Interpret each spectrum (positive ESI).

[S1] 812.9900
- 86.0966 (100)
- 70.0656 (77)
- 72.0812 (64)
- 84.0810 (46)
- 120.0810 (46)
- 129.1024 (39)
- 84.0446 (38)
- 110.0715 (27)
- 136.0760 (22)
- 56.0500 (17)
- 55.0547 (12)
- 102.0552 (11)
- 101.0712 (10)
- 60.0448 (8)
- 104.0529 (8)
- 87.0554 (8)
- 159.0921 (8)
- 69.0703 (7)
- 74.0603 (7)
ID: Small ions: 159.0921 C10H11N2+, 136.0760 C8H10NO+, 129.1024 C6H13N2O+, 120.0810 C8H10N+, 110.0715 C5H8N3+, 102.0552 C4H8NO2+, 101.0712 C4H9N2O+, 87.0554 C3H7N2O+, 86.0966 C5H12N+, 84.0810 C5H10N+, 84.0446 C4H6NO+, 74.0603 C3H8NO+, 72.0812 C4H10N+, 70.0656 C4H8N+, 69.0703 C5H9+, 60.0448 C2H6NO+, 56.0500 C3H6N+, 55.0547 C4H7+. RT 304 s.

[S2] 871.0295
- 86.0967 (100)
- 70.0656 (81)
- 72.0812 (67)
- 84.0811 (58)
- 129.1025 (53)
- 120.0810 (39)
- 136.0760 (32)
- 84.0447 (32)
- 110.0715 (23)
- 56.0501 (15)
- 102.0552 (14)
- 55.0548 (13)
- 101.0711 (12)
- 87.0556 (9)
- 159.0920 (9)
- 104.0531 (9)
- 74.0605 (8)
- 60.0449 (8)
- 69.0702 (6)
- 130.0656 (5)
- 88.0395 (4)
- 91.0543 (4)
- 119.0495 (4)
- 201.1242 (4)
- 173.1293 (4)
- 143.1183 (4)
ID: Small ions: 159.0920 C10H11N2+, 136.0760 C8H10NO+, 130.0656 C9H8N+, 129.1025 C6H13N2O+, 120.0810 C8H10N+, 110.0715 C5H8N3+, 102.0552 C4H8NO2+, 101.0711 C4H9N2O+, 87.0556 C3H7N2O+, 86.0967 C5H12N+, 84.0811 C5H10N+, 84.0447 C4H6NO+, 74.0605 C3H8NO+, 72.0812 C4H10N+, 70.0656 C4H8N+, 69.0702 C5H9+, 60.0449 C2H6NO+, 56.0501 C3H6N+, 55.0548 C4H7+. RT 280 s.

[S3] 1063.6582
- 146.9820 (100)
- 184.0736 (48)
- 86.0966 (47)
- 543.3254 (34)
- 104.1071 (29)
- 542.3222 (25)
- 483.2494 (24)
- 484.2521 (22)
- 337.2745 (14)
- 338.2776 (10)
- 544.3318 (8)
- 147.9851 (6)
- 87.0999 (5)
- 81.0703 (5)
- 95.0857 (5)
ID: Tentative composition C52H100N2NaO14P2+. The selected precursor is its M+2 isotope peak. RT 354 s.

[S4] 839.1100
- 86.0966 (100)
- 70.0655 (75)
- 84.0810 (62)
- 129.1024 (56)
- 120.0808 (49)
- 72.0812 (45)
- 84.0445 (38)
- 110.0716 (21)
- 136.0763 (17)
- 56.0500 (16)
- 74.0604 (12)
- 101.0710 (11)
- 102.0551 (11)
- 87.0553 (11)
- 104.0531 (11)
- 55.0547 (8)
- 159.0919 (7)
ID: Small ions: 159.0919 C10H11N2+, 136.0763 C8H10NO+, 129.1024 C6H13N2O+, 120.0808 C8H10N+, 110.0716 C5H8N3+, 102.0551 C4H8NO2+, 101.0710 C4H9N2O+, 87.0553 C3H7N2O+, 86.0966 C5H12N+, 84.0810 C5H10N+, 84.0445 C4H6NO+, 74.0604 C3H8NO+, 72.0812 C4H10N+, 70.0655 C4H8N+, 56.0500 C3H6N+, 55.0547 C4H7+. RT 251 s.

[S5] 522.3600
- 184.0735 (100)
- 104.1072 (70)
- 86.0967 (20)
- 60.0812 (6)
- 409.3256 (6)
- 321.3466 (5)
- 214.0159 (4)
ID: Small ions: 104.1072 C5H14NO+, 86.0967 C5H12N+, 60.0812 C3H10N+. RT 449 s.

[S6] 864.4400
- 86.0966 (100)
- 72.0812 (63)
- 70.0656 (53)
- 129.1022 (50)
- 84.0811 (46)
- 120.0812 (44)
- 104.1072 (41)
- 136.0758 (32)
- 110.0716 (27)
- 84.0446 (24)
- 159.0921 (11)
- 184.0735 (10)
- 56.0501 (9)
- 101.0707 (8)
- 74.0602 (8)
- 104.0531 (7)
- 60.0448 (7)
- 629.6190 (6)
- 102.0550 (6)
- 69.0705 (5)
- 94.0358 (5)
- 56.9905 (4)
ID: Small ions: 159.0921 C10H11N2+, 136.0758 C8H10NO+, 120.0812 C8H10N+, 110.0716 C5H8N3+, 104.1072 C5H14NO+, 102.0550 C4H8NO2+, 101.0707 C4H9N2O+, 86.0966 C5H12N+, 84.0811 C5H10N+, 84.0446 C4H6NO+, 74.0602 C3H8NO+, 72.0812 C4H10N+, 70.0656 C4H8N+, 60.0448 C2H6NO+, 56.0501 C3H6N+. RT 353 s.

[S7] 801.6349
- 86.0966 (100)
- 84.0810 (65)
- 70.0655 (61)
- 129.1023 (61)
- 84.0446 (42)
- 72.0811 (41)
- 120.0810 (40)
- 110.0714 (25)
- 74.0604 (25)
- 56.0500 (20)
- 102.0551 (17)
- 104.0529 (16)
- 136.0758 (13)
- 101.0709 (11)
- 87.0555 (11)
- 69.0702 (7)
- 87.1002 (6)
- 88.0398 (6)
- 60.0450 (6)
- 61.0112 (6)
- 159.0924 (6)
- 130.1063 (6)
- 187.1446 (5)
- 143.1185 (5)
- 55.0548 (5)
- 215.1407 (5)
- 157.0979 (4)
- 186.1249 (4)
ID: Small ions: 159.0924 C10H11N2+, 143.1185 C7H15N2O+, 136.0758 C8H10NO+, 129.1023 C6H13N2O+, 120.0810 C8H10N+, 110.0714 C5H8N3+, 102.0551 C4H8NO2+, 101.0709 C4H9N2O+, 88.0398 C3H6NO2+, 87.0555 C3H7N2O+, 86.0966 C5H12N+, 84.0810 C5H10N+, 84.0446 C4H6NO+, 74.0604 C3H8NO+, 72.0811 C4H10N+, 70.0655 C4H8N+, 69.0702 C5H9+, 60.0450 C2H6NO+, 56.0500 C3H6N+, 55.0548 C4H7+. RT 246 s.

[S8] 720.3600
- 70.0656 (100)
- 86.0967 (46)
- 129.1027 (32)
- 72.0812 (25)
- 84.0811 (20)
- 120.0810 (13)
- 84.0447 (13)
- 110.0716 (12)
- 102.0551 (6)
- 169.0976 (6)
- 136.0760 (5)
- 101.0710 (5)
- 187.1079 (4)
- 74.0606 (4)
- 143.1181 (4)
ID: Small ions: 169.0976 C8H13N2O2+, 136.0760 C8H10NO+, 129.1027 C6H13N2O+, 120.0810 C8H10N+, 110.0716 C5H8N3+, 102.0551 C4H8NO2+, 86.0967 C5H12N+, 84.0811 C5H10N+, 84.0447 C4H6NO+, 72.0812 C4H10N+, 70.0656 C4H8N+. RT 174 s.

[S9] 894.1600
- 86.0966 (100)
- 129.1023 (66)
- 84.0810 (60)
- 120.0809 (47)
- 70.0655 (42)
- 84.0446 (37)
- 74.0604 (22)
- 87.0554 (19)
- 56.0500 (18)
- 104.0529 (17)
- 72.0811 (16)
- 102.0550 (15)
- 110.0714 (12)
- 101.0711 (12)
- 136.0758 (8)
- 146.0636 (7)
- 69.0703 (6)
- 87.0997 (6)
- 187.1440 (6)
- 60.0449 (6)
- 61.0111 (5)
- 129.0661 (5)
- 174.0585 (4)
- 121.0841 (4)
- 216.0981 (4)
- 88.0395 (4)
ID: Small ions: 136.0758 C8H10NO+, 129.1023 C6H13N2O+, 120.0809 C8H10N+, 110.0714 C5H8N3+, 102.0550 C4H8NO2+, 101.0711 C4H9N2O+, 87.0554 C3H7N2O+, 86.0966 C5H12N+, 84.0810 C5H10N+, 84.0446 C4H6NO+, 74.0604 C3H8NO+, 72.0811 C4H10N+, 70.0655 C4H8N+, 69.0703 C5H9+, 60.0449 C2H6NO+, 56.0500 C3H6N+. RT 252 s.

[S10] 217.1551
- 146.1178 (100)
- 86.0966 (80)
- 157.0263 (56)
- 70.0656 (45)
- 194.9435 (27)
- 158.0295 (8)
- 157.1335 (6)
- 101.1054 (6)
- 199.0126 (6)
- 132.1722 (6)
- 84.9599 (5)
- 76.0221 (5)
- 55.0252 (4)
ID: Ion C10H21N2O3+, likely [M+H]+ of C10H20N2O3; structure open. Likely class: Carboxylic acids and derivatives. A better scan would help confirm this. RT 111 s.
Peak assignments: 157.1335 C8H17N2O+ (loss of C2H4O2); 146.1178 C7H16NO2+ (loss of C3H5NO); 86.0966 C5H12N+ (loss of C5H9NO3); 70.0656 C4H8N+ (loss of C6H13NO3)

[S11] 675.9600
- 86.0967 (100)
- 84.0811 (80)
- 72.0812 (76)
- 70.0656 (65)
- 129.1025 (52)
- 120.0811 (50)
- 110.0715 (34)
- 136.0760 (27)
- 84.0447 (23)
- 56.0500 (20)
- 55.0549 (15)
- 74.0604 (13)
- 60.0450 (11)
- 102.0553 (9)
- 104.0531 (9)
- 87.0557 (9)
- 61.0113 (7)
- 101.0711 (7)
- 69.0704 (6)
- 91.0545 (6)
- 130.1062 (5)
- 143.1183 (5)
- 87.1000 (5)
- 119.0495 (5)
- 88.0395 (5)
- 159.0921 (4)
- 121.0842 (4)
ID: Small ions: 143.1183 C7H15N2O+, 136.0760 C8H10NO+, 129.1025 C6H13N2O+, 120.0811 C8H10N+, 110.0715 C5H8N3+, 102.0553 C4H8NO2+, 101.0711 C4H9N2O+, 91.0545 C7H7+, 87.0557 C3H7N2O+, 86.0967 C5H12N+, 84.0811 C5H10N+, 84.0447 C4H6NO+, 74.0604 C3H8NO+, 72.0812 C4H10N+, 70.0656 C4H8N+, 69.0704 C5H9+, 60.0450 C2H6NO+, 56.0500 C3H6N+, 55.0549 C4H7+. RT 270 s.

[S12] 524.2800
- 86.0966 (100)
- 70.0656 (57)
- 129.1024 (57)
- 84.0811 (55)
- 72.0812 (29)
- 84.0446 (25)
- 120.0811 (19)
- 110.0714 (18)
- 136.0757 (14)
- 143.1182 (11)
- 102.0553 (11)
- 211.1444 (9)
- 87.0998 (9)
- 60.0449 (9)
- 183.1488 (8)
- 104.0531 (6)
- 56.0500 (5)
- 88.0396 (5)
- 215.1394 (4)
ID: Small ions: 143.1182 C7H15N2O+, 129.1024 C6H13N2O+, 120.0811 C8H10N+, 110.0714 C5H8N3+, 102.0553 C4H8NO2+, 86.0966 C5H12N+, 84.0811 C5H10N+, 84.0446 C4H6NO+, 72.0812 C4H10N+, 70.0656 C4H8N+, 60.0449 C2H6NO+, 56.0500 C3H6N+. Formula candidates: C26H42N3O6S+ (score 0.10, explains 96%). RT 215 s.

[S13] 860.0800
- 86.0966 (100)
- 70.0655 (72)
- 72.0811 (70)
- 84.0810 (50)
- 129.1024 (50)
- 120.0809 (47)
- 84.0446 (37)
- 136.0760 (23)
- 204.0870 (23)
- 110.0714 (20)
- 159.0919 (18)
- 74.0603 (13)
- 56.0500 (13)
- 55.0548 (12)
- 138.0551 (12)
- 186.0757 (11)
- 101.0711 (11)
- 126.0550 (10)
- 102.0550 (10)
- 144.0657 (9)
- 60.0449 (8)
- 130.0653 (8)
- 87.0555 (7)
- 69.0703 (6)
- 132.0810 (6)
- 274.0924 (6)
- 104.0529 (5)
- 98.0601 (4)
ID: Small ions: 159.0919 C10H11N2+, 144.0657 C6H10NO3+, 138.0551 C7H8NO2+, 136.0760 C8H10NO+, 132.0810 C9H10N+, 130.0653 C9H8N+, 129.1024 C6H13N2O+, 120.0809 C8H10N+, 110.0714 C5H8N3+, 102.0550 C4H8NO2+, 101.0711 C4H9N2O+, 87.0555 C3H7N2O+, 86.0966 C5H12N+, 84.0810 C5H10N+, 84.0446 C4H6NO+, 74.0603 C3H8NO+, 72.0811 C4H10N+, 70.0655 C4H8N+, 69.0703 C5H9+, 60.0449 C2H6NO+, 56.0500 C3H6N+, 55.0548 C4H7+. RT 291 s.

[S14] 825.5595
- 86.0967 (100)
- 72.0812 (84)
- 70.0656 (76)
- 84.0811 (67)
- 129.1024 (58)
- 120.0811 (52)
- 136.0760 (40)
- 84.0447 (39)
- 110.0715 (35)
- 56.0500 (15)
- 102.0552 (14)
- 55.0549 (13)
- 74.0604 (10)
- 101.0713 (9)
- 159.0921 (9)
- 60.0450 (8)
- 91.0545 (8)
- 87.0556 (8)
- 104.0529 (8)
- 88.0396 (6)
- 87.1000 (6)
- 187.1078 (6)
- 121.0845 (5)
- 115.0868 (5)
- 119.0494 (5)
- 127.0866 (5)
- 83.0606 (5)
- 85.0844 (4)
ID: Small ions: 159.0921 C10H11N2+, 136.0760 C8H10NO+, 129.1024 C6H13N2O+, 120.0811 C8H10N+, 115.0868 C5H11N2O+, 110.0715 C5H8N3+, 102.0552 C4H8NO2+, 101.0713 C4H9N2O+, 91.0545 C7H7+, 88.0396 C3H6NO2+, 87.0556 C3H7N2O+, 86.0967 C5H12N+, 84.0811 C5H10N+, 84.0447 C4H6NO+, 74.0604 C3H8NO+, 72.0812 C4H10N+, 70.0656 C4H8N+, 60.0450 C2H6NO+, 56.0500 C3H6N+, 55.0549 C4H7+. RT 268 s.

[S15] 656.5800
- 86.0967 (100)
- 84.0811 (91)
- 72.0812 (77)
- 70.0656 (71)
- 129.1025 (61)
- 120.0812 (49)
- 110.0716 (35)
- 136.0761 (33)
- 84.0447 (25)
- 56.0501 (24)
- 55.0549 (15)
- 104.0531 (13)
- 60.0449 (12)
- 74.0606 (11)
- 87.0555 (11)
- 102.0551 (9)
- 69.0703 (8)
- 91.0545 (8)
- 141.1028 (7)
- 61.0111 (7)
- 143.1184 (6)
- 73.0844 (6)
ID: Small ions: 143.1184 C7H15N2O+, 141.1028 C7H13N2O+, 136.0761 C8H10NO+, 129.1025 C6H13N2O+, 120.0812 C8H10N+, 110.0716 C5H8N3+, 102.0551 C4H8NO2+, 91.0545 C7H7+, 87.0555 C3H7N2O+, 86.0967 C5H12N+, 84.0811 C5H10N+, 84.0447 C4H6NO+, 74.0606 C3H8NO+, 72.0812 C4H10N+, 70.0656 C4H8N+, 69.0703 C5H9+, 60.0449 C2H6NO+, 56.0501 C3H6N+, 55.0549 C4H7+. Formula candidates: C39H78NO6+ (score 0.24, explains 75%). RT 268 s.

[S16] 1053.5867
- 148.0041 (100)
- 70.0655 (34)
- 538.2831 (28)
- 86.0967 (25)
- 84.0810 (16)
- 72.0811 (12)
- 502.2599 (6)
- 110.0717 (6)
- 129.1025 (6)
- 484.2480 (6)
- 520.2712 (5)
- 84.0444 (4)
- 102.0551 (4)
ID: Small ions: 129.1025 C6H13N2O+, 86.0967 C5H12N+, 84.0810 C5H10N+, 72.0811 C4H10N+, 70.0655 C4H8N+. RT 223 s.

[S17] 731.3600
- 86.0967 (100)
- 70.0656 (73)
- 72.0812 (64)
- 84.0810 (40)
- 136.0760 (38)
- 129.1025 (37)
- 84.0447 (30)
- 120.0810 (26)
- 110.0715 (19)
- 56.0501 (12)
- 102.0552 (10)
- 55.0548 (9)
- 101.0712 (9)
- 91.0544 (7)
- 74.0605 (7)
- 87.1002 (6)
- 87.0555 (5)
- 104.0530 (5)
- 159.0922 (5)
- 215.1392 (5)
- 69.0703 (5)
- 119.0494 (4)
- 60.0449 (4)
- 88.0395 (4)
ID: Small ions: 136.0760 C8H10NO+, 129.1025 C6H13N2O+, 120.0810 C8H10N+, 110.0715 C5H8N3+, 102.0552 C4H8NO2+, 101.0712 C4H9N2O+, 91.0544 C7H7+, 87.0555 C3H7N2O+, 86.0967 C5H12N+, 84.0810 C5H10N+, 84.0447 C4H6NO+, 74.0605 C3H8NO+, 72.0812 C4H10N+, 70.0656 C4H8N+, 56.0501 C3H6N+, 55.0548 C4H7+. RT 278 s.

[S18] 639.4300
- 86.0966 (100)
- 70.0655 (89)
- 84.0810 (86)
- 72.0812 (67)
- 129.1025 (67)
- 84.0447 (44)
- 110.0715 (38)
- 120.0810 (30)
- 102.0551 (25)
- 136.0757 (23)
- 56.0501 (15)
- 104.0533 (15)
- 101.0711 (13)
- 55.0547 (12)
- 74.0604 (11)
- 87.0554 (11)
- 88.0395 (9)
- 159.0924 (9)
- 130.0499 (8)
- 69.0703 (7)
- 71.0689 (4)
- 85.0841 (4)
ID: Small ions: 159.0924 C10H11N2+, 130.0499 C5H8NO3+, 129.1025 C6H13N2O+, 120.0810 C8H10N+, 110.0715 C5H8N3+, 102.0551 C4H8NO2+, 101.0711 C4H9N2O+, 88.0395 C3H6NO2+, 87.0554 C3H7N2O+, 86.0966 C5H12N+, 84.0810 C5H10N+, 84.0447 C4H6NO+, 74.0604 C3H8NO+, 72.0812 C4H10N+, 70.0655 C4H8N+, 69.0703 C5H9+, 56.0501 C3H6N+, 55.0547 C4H7+. RT 233 s.

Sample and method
Source: Mus musculus
MS platform: Q Exactive
Preparation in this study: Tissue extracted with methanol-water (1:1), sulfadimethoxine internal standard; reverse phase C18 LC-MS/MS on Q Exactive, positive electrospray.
Extract: methanol-water (1:1)
Method: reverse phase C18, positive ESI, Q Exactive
Dataset: ABX 3D Mouse Plates 1-16
Tags: 3DMouse
